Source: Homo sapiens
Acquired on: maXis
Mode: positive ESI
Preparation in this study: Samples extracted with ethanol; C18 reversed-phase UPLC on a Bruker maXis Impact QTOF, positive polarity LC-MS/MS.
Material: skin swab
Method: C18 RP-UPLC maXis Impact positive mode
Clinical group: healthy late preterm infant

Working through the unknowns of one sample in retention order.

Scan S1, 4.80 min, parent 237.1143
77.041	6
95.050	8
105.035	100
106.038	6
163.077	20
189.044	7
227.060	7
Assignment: C13H17O4+; most likely C13H16O4 as [M+H]+. No structure assigned. Likely class: Benzene and substituted derivatives. A better scan would help confirm this.
Peak formulas, by exact mass: 95.050 = C6H7O+; 105.035 = C7H5O+; 163.077 = C10H11O2+ (loss of C3H6O2)

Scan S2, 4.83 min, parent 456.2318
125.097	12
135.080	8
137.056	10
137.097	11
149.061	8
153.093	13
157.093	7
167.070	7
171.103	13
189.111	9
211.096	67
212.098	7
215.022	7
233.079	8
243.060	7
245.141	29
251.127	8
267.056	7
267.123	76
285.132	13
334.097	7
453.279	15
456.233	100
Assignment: Ion formula probably C21H36NaO9+. The selected precursor is its M+1 isotope peak.

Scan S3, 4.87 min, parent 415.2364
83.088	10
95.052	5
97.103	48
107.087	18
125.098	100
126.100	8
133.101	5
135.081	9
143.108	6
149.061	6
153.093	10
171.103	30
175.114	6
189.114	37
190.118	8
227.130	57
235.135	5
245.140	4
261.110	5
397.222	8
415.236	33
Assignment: Ion formula probably C21H35O8+.
Peak formulas, by exact mass: 97.103 = C7H13+; 107.087 = C8H11+; 125.098 = C8H13O+; 133.101 = C10H13+; 135.081 = C9H11O+; 143.108 = C8H15O2+; 149.061 = C9H9O2+; 153.093 = C9H13O2+; 171.103 = C9H15O3+; 175.114 = C12H15O+; 189.114 = C9H17O4+; 227.130 = C12H19O4+; 235.135 = C14H19O3+; 245.140 = C12H21O5+; 397.222 = C21H33O7+ (loss of H2O); 415.236 = C21H35O8+ (precursor)

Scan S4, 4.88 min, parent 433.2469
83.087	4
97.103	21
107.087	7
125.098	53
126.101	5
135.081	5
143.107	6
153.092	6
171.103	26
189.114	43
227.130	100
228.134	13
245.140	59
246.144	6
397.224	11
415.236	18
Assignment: Reads as magnesium adduct ion (MgC18H39N3O5S+).

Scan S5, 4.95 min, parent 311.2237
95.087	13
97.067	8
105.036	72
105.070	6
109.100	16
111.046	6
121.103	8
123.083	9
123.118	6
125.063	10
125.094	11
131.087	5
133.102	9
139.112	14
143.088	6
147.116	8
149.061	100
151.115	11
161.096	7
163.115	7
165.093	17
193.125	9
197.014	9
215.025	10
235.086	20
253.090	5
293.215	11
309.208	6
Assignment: Ion formula C18H31O4+; adduct and structure open. A better scan would help confirm this.

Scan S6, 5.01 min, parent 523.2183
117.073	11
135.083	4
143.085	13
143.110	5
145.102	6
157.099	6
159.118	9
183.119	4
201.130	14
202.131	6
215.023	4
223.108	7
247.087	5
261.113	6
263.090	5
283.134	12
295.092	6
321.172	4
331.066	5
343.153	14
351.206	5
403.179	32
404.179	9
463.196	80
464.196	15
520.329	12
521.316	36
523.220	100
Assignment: Ion formula probably C24H36NaO11+. A better scan would help confirm this.
Peak formulas, by exact mass: 145.102 = C11H13+; 159.118 = C12H15+; 183.119 = C14H15+; 201.130 = C14H17O+; 223.108 = C14H16NaO+; 321.172 = C18H25O5+; 343.153 = C18H24NaO5+; 351.206 = C16H31O8+; 403.179 = C22H27O7+; 523.220 = C24H36NaO11+ (precursor)

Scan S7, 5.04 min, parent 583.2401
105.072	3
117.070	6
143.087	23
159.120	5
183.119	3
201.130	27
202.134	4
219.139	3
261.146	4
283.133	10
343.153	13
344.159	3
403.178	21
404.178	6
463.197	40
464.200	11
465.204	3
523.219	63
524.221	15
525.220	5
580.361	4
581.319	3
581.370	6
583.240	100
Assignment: Ion formula probably C26H40NaO13+.
Peak formulas, by exact mass: 105.072 = C8H9+; 117.070 = C9H9+; 143.087 = C11H11+; 183.119 = C14H15+; 201.130 = C14H17O+; 219.139 = C14H19O2+; 261.146 = C14H22NaO3+; 343.153 = C18H24NaO5+; 403.178 = C20H28NaO7+; 583.240 = C26H40NaO13+ (precursor)

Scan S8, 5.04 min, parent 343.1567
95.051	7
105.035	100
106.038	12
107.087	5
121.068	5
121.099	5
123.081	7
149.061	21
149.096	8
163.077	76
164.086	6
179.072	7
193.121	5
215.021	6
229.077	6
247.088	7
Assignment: [M+H]+ of C20H22O5; a weak lead is Di(propylene glycol) dibenzoate, CC(COCC(C)OC(=O)c1ccccc1)OC(=O)c1ccccc1 or something close to it. A better scan would help confirm this.
Peak formulas, by exact mass: 95.051 = C6H7O+; 105.035 = C7H5O+; 107.087 = C8H11+; 123.081 = C8H11O+; 149.061 = C9H9O2+; 149.096 = C10H13O+; 163.077 = C10H11O2+; 179.072 = C10H11O3+; 193.121 = C12H17O2+
Chance of each structure for C20H22O5 [M+H]+: Di(propylene glycol) dibenzoate, CC(COCC(C)OC(=O)c1ccccc1)OC(=O)c1ccccc1 28%; 2-(2-benzoyloxypropoxy)propyl benzoate, CC(COC(=O)c1ccccc1)OCC(C)OC(=O)c1ccccc1 17%; 3-(3-benzoyloxypropoxy)propyl benzoate, O=C(OCCCOCCCOC(=O)c1ccccc1)c1ccccc1 7%; something else 48%
